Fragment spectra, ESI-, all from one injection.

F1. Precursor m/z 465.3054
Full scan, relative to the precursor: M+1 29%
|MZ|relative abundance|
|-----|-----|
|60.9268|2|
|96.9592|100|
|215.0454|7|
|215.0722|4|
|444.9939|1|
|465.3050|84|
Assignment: Composition C27H45O4S-; not identified further. It comes off at 6.3 min.

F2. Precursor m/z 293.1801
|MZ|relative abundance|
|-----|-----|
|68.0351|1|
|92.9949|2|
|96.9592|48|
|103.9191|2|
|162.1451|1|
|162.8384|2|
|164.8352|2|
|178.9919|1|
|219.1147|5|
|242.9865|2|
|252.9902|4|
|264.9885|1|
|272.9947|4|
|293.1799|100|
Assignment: Ion C14H29O4S-, likely [M-H]- of C14H30O4S; structure open. It comes off at 8.0 min.

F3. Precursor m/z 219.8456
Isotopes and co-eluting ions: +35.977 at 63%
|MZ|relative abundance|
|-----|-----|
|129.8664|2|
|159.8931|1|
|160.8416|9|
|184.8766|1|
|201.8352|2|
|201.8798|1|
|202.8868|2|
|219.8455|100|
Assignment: Likely inorganic or metal-containing ion. (p = 0.80). It comes off at 6.9 min.

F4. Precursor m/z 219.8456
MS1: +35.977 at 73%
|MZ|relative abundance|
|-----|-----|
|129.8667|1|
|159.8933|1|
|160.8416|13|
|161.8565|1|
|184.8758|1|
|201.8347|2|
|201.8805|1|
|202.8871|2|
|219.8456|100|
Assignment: Likely inorganic or metal-containing ion. (p = 0.80). It comes off at 7.7 min.

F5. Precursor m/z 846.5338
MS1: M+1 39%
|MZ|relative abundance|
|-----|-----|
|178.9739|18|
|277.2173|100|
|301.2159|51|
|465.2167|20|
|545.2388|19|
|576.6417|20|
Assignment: Composition C47H77NO10P-; not identified further. A better scan would help confirm this. It comes off at 7.7 min.

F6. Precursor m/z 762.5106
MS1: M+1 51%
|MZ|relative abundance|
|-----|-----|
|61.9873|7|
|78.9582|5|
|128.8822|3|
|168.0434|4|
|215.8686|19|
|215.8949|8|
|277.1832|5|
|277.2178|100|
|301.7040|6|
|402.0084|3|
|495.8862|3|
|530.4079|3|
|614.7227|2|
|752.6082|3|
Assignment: Tentative composition C43H73NO8P-. Another ion of the same compound would help confirm this. (p = 0.74). It comes off at 7.9 min.
Fragment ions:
- 277.1832 C17H25O3-
- 277.2178 C18H29O2-

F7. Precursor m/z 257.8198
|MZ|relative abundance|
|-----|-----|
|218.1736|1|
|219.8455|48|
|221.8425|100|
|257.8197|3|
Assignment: Likely inorganic or metal-containing ion. A better scan would help confirm this. (p = 0.78). It comes off at 6.4 min.

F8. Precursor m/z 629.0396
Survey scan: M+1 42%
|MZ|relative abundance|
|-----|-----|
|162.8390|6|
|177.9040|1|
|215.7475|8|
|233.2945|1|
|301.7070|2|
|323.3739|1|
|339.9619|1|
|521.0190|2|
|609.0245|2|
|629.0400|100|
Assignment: Likely inorganic or metal-containing ion. (p = 0.65). It comes off at 7.2 min.

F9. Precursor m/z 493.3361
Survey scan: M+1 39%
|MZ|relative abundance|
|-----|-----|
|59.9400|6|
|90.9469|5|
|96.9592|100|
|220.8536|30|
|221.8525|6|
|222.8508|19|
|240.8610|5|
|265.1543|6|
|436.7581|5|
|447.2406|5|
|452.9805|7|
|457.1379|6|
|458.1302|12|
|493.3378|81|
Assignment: Tentative composition C29H49O4S-. It comes off at 7.0 min.

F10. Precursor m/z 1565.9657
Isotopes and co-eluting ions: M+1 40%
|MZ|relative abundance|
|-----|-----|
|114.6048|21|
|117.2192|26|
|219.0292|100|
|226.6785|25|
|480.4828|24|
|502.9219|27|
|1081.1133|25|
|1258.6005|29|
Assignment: Tentative composition C90H139N2O16P2-. Another ion of the same compound would help confirm this. It comes off at 7.6 min.

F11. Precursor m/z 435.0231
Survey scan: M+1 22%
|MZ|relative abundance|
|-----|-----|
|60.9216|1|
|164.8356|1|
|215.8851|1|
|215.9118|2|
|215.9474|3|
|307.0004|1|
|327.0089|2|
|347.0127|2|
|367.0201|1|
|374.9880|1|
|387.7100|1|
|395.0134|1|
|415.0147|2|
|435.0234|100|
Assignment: Likely inorganic or metal-containing ion. A better scan would help confirm this. (p = 0.78). It comes off at 6.6 min.

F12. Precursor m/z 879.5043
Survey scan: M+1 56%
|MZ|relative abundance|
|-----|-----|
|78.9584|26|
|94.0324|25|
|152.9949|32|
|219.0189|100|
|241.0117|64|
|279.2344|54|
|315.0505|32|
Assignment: Tentative composition C47H76O13P-. It comes off at 7.9 min.

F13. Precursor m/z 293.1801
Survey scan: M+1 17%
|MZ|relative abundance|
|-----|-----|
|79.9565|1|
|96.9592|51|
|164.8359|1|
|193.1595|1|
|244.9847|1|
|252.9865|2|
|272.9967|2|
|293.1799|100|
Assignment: Ion C14H29O4S-, likely [M-H]- of C14H30O4S; structure open. It comes off at 7.3 min.

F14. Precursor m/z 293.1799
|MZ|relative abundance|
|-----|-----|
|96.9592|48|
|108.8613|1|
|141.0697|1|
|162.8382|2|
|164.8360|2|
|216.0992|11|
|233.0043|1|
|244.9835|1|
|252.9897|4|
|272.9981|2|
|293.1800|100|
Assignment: Ion C14H29O4S-, likely [M-H]- of C14H30O4S; structure open. It comes off at 6.8 min.

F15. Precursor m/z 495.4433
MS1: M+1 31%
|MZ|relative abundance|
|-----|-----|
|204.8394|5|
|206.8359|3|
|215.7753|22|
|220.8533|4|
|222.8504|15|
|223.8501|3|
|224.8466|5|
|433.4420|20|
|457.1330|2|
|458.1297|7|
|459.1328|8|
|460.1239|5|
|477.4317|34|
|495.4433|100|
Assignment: Tentative composition C31H59O4-. A better scan would help confirm this. It comes off at 7.4 min.

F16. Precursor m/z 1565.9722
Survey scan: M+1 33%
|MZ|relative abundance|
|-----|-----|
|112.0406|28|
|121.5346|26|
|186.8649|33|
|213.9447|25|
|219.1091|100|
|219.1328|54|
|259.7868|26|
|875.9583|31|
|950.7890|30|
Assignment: A weak lead: CL 78:14, C87H142O17P2, [M+HCOO]-. (p = 0.59). It comes off at 6.8 min.

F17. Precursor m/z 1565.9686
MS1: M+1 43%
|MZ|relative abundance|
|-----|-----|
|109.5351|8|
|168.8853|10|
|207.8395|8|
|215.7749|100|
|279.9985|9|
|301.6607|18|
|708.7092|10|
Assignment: Tentative composition C90H139N2O16P2-. Another ion of the same compound would help confirm this. Much of the strong signal is not assigned to this ion. It comes off at 7.8 min.

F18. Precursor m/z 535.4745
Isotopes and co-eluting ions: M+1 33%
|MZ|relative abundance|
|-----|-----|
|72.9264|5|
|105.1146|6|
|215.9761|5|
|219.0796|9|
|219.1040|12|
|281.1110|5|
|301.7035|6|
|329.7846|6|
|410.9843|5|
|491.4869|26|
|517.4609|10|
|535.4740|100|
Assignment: Tentative composition C34H63O4-. It comes off at 7.5 min.

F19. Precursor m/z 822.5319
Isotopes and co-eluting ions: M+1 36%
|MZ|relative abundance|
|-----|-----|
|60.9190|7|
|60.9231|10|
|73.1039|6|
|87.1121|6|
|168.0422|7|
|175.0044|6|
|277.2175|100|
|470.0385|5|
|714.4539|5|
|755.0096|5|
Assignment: Tentative composition C45H77NO10P-. (p = 0.72). It comes off at 7.9 min.
Fragment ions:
- 277.2175 C18H29O2-

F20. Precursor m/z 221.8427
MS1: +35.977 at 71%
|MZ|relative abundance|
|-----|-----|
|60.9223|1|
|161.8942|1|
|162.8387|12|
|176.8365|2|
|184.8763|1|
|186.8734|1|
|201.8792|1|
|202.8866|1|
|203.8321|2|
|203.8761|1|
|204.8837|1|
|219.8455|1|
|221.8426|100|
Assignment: Likely inorganic or metal-containing ion. (p = 0.80). It comes off at 6.9 min.

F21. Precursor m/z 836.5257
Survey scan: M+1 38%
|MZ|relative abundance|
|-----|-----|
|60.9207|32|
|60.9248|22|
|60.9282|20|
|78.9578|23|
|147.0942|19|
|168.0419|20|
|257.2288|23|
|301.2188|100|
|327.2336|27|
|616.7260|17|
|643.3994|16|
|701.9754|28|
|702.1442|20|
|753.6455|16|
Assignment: Composition C49H75NO8P-; not identified further. Another ion of the same compound would help confirm this. It comes off at 7.9 min.

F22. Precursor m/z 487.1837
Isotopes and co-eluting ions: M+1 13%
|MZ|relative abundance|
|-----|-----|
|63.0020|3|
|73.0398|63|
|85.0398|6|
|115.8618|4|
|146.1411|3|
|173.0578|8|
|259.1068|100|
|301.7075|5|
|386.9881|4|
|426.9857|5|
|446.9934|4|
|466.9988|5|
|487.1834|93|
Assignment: Small ions: 173.0578 C6H9N2O4-. Ranked ion formulas (unconfirmed): C22H25F2N8OS- (score 0.09, explains 64%). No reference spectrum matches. It comes off at 8.0 min.

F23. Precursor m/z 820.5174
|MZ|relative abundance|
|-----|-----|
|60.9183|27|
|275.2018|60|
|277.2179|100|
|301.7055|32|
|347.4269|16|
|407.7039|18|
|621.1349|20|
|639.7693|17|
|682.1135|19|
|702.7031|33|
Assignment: Tentative composition C45H75NO10P-. A better scan would help confirm this. The spectrum may be mixed. It comes off at 7.4 min.

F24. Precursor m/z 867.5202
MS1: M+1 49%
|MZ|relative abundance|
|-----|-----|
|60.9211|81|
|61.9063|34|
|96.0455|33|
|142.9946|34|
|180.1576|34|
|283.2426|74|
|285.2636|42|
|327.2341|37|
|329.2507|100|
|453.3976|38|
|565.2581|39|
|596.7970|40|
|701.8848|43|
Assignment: Tentative composition C50H76O10P-. It comes off at 8.0 min.

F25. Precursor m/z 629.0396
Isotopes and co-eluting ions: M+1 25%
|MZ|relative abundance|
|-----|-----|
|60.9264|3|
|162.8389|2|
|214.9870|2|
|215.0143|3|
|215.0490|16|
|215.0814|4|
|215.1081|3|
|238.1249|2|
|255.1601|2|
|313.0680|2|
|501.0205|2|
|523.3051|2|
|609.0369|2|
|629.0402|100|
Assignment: Likely inorganic or metal-containing ion. A better scan would help confirm this. (p = 0.78). It comes off at 7.8 min.

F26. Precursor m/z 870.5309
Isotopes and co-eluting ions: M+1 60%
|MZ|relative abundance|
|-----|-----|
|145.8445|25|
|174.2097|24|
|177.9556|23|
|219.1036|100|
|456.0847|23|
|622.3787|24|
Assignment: Tentative composition C49H77NO10P-. A better scan would help confirm this. (p = 0.70). It comes off at 7.6 min.
Fragment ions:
- 177.9556 C3HNO6P-
- 219.1036 C13H15O3-
- 622.3787 C37H52NO7-

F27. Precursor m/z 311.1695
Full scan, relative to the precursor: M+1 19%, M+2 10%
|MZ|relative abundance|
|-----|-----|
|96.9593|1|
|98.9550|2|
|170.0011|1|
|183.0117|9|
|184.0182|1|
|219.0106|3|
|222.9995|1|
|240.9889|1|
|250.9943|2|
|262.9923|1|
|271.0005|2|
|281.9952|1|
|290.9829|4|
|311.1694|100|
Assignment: Ion C17H27O3S-, likely [M-H]- of C17H28O3S; structure open. It comes off at 7.3 min.

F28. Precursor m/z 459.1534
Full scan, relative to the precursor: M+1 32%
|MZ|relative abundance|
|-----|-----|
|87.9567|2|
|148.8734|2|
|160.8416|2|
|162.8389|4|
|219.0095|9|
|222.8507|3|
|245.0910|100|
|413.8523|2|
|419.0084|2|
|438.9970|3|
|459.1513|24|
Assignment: Ranked ion formulas (unconfirmed): C21H23N4O8- (score 0.11, explains 50%). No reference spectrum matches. It comes off at 6.7 min.

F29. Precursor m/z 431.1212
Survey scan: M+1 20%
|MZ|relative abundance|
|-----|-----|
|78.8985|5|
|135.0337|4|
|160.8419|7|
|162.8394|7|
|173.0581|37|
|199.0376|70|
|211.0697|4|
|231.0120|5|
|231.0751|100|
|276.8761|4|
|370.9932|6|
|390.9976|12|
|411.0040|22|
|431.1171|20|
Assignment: Small ions: 173.0581 C6H9N2O4-. Ranked ion formulas (unconfirmed): C19H19N4O8- (score 0.49, explains 54%). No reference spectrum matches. It comes off at 6.2 min.

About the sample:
Sample origin: Danio rerio
Mass spectrometer: Thermo Q Exactive HF-X Orbitrap
Sample: genotype: tango2 mutant; method: reversed phase C18, positive/negative switching, lipidomics; material: muscle; time: 4 weeks; chromatography: Reversed phase; ACQUITY UPLC BEH C18 (100 x 2.1mm,1.7um)
Project: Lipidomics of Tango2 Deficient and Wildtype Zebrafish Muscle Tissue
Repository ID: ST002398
